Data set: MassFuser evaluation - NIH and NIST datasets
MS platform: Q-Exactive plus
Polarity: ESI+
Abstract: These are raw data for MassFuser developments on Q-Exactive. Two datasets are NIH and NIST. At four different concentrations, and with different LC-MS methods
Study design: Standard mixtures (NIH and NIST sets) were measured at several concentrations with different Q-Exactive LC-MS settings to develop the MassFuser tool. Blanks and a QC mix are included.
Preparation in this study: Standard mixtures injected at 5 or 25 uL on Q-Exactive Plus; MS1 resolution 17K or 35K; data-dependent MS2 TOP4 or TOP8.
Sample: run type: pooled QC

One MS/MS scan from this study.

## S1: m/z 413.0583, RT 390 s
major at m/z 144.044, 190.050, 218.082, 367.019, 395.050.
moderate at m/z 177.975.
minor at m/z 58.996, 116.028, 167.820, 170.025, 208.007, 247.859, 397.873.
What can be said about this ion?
Candidate ion formulas, none certain: C15H17N4O6S2+ (86% of fragment height).
